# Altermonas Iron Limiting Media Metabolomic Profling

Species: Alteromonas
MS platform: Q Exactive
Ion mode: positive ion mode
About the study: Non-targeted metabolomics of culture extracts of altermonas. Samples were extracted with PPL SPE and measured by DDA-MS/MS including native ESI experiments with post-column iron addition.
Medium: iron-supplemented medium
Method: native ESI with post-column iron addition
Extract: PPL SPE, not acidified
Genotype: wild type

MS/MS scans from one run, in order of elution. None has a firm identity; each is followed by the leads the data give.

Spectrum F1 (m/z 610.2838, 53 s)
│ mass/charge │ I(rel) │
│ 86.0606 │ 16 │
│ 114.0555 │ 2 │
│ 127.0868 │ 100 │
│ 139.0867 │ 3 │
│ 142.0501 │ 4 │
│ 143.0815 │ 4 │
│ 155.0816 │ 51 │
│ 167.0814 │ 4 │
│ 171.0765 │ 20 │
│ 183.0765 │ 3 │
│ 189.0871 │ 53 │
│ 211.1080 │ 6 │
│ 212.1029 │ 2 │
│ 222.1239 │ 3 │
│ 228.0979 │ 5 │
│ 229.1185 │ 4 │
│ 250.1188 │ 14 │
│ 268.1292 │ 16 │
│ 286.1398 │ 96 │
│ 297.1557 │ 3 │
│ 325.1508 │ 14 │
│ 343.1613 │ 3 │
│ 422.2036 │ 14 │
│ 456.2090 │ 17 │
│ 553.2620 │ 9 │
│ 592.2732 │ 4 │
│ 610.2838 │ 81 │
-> Tentatively NCC(=O)N1CCCC1C(=O)N1CC(O)CC1C(=O)NCC(=O)N1CCCC1C(=O)N1CC(O)CC1C(=O)NCC(=O)O or a related isomer (C26H39N7O10, [M+H]+). (p = 0.62).
Candidates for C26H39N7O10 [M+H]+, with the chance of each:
NCC(=O)N1CCCC1C(=O)N1CC(O)CC1C(=O)NCC(=O)N1CCCC1C(=O)N1CC(O)CC1C(=O)NCC(=O)O: 62%
other: 38%
Peaks:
86.0606 C4H8NO+
127.0868 C6H11N2O+
143.0815 C6H11N2O2+
155.0816 C7H11N2O2+
167.0814 C8H11N2O2+
171.0765 C7H11N2O3+
189.0871 C7H13N2O4+
211.1080 C10H15N2O3+
228.0979 C9H14N3O4+
250.1188 C12H16N3O3+
268.1292 C12H18N3O4+
286.1398 C12H20N3O5+
456.2090 C19H30N5O8+ (loss of C7H10N2O2)
553.2620 C24H37N6O9+ (loss of C2H3NO)
610.2838 precursor

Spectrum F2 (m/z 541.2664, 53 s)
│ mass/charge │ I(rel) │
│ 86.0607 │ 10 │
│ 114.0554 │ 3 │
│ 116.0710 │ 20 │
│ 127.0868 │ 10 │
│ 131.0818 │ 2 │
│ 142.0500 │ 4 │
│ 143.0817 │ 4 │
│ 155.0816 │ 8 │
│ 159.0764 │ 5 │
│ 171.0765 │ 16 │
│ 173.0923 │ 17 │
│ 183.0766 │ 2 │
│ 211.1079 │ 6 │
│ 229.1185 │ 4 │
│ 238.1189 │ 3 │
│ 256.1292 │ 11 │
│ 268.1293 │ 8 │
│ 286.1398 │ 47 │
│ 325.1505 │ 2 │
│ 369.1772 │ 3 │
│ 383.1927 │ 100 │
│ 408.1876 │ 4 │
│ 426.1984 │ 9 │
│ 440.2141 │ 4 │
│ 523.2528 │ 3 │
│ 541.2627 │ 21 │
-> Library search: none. Candidate ion formulas, none certain: C28H37N4O7+ (89% of fragment height). Small ions: 173.0923 C7H13N2O3+, 171.0765 C7H11N2O3+, 155.0816 C7H11N2O2+, 127.0868 C6H11N2O+, 116.0710 C5H10NO2+, 86.0607 C4H8NO+.

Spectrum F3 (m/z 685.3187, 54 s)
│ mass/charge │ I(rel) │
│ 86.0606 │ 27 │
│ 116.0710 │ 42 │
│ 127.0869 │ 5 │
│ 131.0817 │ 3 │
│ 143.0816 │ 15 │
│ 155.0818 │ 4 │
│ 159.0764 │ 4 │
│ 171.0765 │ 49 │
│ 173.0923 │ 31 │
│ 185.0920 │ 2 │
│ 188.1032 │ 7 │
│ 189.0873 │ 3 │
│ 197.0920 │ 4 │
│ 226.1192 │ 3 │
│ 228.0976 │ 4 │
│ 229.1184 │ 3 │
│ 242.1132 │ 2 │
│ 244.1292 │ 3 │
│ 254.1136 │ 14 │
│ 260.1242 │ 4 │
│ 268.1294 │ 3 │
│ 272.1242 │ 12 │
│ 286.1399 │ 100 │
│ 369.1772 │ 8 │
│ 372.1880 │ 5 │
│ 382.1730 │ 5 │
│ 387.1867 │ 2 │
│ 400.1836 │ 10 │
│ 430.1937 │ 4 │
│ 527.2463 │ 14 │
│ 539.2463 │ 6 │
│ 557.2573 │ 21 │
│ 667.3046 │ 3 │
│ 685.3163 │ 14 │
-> Best ion formula, uncertain: C28H45N8O12+. A better scan would help confirm this. (p = 0.70).
Peaks:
86.0606 C4H8NO+
116.0710 C5H10NO2+
127.0869 C6H11N2O+
143.0816 C6H11N2O2+
155.0818 C7H11N2O2+
159.0764 C6H11N2O3+
171.0765 C7H11N2O3+
173.0923 C7H13N2O3+
188.1032 C7H14N3O3+
254.1136 C11H16N3O4+
260.1242 C10H18N3O5+
272.1242 C11H18N3O5+
286.1399 C12H20N3O5+
382.1730 C16H24N5O6+
400.1836 C16H26N5O7+
527.2463 C22H35N6O9+ (loss of C6H10N2O3)
539.2463 C23H35N6O9+ (loss of C5H10N2O3)
557.2573 C23H37N6O10+ (loss of C5H8N2O2)
685.3163 precursor
